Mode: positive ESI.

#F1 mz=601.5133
93.0693:15 = C7H9+
95.0850:76 = C7H11+
97.1006:23 = C7H13+
107.0849:16 = C8H11+
109.1005:43 = C8H13+
111.1163:8 = C8H15+
121.1004:33 = C9H13+
123.1161:24 = C9H15+
133.1002:11 = C10H13+
135.1159:26 = C10H15+
137.1316:11 = C10H17+
147.1155:7 = C11H15+
149.1313:14 = C11H17+
161.1315:9 = C12H17+
163.1472:9 = C12H19+
247.2402:7 = C18H31+
252.2668:100
253.2701:56
263.2349:17 = C18H31O+
265.2508:10 = C18H33O+
545.4906:10 = C36H65O3+ (C3H4O lost)
601.5159:65 = precursor
-> Ion formula probably C39H69O4+. A better scan would help confirm this. RT = 3795 s

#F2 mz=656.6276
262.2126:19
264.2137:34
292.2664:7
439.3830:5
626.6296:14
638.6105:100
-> Ion formula probably C44H82NO2+. A better scan would help confirm this. RT = 3816 s

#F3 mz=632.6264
95.0850:11 = C7H11+
97.1006:7 = C7H13+
109.1004:8 = C8H13+
123.1162:5 = C9H15+
250.2511:7 = C17H32N+
251.2542:8
262.2509:59 = C18H32N+
263.2543:73
264.2560:19
265.2701:11
266.2823:100 = C18H36N+
268.2977:45 = C18H38N+
280.2615:13 = C18H34NO+
281.2649:15
282.2666:4
284.2928:16 = C18H38NO+
286.3080:7 = C18H40NO+
366.3704:6 = C24H48NO+
614.6182:74 = C42H80NO+ (H2O lost)
632.6284:15 = precursor
-> Ion formula probably C42H82NO2+. A better scan would help confirm this. RT = 3818 s.
Possible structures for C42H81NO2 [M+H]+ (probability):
  N-[(E,2S,3R)-3-hydroxyoctadec-4-en-2-yl]tetracos-15-enamide, CCCCCCCCC=CCCCCCCCCCCCCCC(=O)NC(C)C(O)C=CCCCCCCCCCCCCC: 26%
  something else: 74%

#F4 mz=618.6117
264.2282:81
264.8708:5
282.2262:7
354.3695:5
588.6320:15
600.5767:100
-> Composition C41H80NO2+; not identified further. A better scan would help confirm this. Much of the strong signal is not assigned to this ion. RT = 3850 s

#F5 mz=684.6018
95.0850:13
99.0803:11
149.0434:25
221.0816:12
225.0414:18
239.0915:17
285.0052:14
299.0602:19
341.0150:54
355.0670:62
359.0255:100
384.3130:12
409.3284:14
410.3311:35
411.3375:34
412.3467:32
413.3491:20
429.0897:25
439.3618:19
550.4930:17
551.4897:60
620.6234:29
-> Reads as siloxane background ion. RT = 3854 s

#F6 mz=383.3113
95.0849:100 = C7H11+
97.1006:22 = C7H13+
99.0804:4 = C6H11O+
109.1004:59 = C8H13+
123.1159:25 = C9H15+
137.1314:9 = C10H17+
239.2346:4 = C16H31O+
247.2409:4 = C18H31+
327.0756:20
-> Ion formula probably C23H43O4+. RT = 3857 s

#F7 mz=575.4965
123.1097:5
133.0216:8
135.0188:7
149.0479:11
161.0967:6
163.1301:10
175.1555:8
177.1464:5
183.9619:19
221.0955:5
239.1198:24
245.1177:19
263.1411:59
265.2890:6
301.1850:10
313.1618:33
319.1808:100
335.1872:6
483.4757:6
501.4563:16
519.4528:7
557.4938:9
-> Composition C37H67O4+; not identified further. A better scan would help confirm this. RT = 3876 s

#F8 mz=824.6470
184.0719:70 = C5H15NO4P+
208.0951:4 = C11H14NO3+
224.0897:11 = C11H14NO4+
226.1055:100 = C11H16NO4+
264.2665:15 = C18H34N+
265.2699:15
292.2976:4 = C20H38N+
293.3009:5
641.5989:7 = C47H77+
824.6491:30 = precursor
-> A weak lead: PC O-40:4, C48H90NO7P, [M+H]+. RT = 3884 s

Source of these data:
Organism: Mus musculus
Study design: Lipidomics of mouse lungs during normal postnatal development, comparing post-natal day 7, day 14 and adult animals. Lipid fractions from a modified Folch extraction were analysed by LC-MS/MS.
Material: lung
Method: LC-MS/MS lipidomics, HSS T3 column, Velos Orbitrap, positive mode
Strain: C57BL/6J
Title: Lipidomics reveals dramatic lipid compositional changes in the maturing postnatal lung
